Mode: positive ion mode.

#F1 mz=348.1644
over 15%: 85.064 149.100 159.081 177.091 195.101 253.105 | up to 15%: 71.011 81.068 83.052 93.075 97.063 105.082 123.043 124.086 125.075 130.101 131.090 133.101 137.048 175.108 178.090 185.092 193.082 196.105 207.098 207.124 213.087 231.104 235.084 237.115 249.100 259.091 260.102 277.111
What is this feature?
C15H26NO8+; most likely C15H22O8 as [M+NH4]+. No structure assigned. This scan alone may not settle the call. (p = 0.86). Elutes at 119 s.

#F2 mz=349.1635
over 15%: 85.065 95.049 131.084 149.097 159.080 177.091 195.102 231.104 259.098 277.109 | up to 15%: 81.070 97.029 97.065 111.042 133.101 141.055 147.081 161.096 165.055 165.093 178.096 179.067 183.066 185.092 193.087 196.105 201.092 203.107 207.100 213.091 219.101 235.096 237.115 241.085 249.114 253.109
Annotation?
Ion formula probably C19H25O6+. (p = 0.79). Elutes at 253 s.

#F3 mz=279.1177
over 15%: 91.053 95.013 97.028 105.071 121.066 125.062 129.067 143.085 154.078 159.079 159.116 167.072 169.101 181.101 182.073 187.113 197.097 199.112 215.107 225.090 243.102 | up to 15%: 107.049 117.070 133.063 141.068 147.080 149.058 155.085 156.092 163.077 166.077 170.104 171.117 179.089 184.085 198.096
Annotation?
Probably not a sample metabolite as such: calcium adduct ion, CaC13H21NO3+. (p = 0.53). Elutes at 450 s.

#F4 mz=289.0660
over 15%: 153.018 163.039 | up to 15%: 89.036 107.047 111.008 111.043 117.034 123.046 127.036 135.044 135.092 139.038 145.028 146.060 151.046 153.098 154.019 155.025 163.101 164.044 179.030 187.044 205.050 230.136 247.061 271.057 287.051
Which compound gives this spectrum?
C15H13O6+; most likely C15H12O6 as [M+H]+. No structure assigned. (p = 0.77). Elutes at 474 s.
Structure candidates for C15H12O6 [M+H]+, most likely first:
Eriodictyol, O=C1CC(c2ccc(O)c(O)c2)Oc2cc(O)cc(O)c21: 26%
Okanin, O=C(C=Cc1ccc(O)c(O)c1)c1ccc(O)c(O)c1O: 7%
2',3,4,4',6'-pentahydroxychalcone, O=C(C=Cc1ccc(O)c(O)c1)c1c(O)cc(O)cc1O: 4%
not listed: 63%

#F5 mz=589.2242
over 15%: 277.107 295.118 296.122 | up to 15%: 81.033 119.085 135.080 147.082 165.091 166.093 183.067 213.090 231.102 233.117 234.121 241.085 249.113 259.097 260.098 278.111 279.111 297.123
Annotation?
Ion formula probably C30H37O12+. (p = 0.52). Elutes at 409 s.

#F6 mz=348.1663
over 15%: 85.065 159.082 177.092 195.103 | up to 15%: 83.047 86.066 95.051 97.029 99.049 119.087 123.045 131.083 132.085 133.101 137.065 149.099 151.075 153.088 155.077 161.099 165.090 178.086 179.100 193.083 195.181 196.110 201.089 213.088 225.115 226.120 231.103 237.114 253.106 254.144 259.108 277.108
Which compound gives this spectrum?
C15H26NO8+; most likely C15H22O8 as [M+NH4]+. No structure assigned. (p = 0.88). Elutes at 143 s.

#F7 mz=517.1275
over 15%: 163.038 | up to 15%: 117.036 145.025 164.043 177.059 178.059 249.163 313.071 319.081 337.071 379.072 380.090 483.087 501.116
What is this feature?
[M+H]+ of C25H24O12; probably Isochlorogenic acid A, O=C(C=Cc1ccc(O)c(O)c1)OC1CC(O)(C(=O)O)CC(OC(=O)C=Cc2ccc(O)c(O)c2)C1O or a near isomer. (p = 0.89). Elutes at 400 s.
Structure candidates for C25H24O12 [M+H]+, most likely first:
Isochlorogenic acid A, O=C(C=Cc1ccc(O)c(O)c1)OC1CC(O)(C(=O)O)CC(OC(=O)C=Cc2ccc(O)c(O)c2)C1O: 40%
3,4-di-O-caffeoylquinic acid, O=C(C=Cc1ccc(O)c(O)c1)OC1CC(O)(C(=O)O)CC(O)C1OC(=O)C=Cc1ccc(O)c(O)c1: 17%
Cynarin, O=C(C=Cc1ccc(O)c(O)c1)OC1CC(OC(=O)C=Cc2ccc(O)c(O)c2)(C(=O)O)CC(O)C1O: 13%
1,4-Dicaffeoylquinic acid, O=C(C=Cc1ccc(O)c(O)c1)OC1C(O)CC(OC(=O)C=Cc2ccc(O)c(O)c2)(C(=O)O)CC1O: 6%
not listed: 24%

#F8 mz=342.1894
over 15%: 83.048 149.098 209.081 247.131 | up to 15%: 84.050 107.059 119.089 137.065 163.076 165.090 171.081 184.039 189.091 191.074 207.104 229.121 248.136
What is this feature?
C17H28NO6+; most likely C17H24O6 as [M+NH4]+. No structure assigned. (p = 0.72). Elutes at 437 s.
Structure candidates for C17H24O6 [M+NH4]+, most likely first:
CC=C(C)C(=O)OC1C=C(CO)C(=O)C(OC(C)=O)C1C(C)C: 22%
CC=C(C)C(=O)OC1C(=O)C(CO)=CC(OC(C)=O)C1C(C)C: 11%
CC=C(C)C(=O)OC1C=C(COC(C)=O)C(=O)C(O)C1C(C)C: 10%
CC=C(C)C(=O)OCC1=CC(O)C(C(C)C)C(OC(C)=O)C1=O (in silico): 3%
not listed: 54%

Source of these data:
Organism: Eremophila saligna
Instrument: micrOTOF-Q II
Material: leaf extract
Phylogenetic clade: ag
Setting: eremean
Title: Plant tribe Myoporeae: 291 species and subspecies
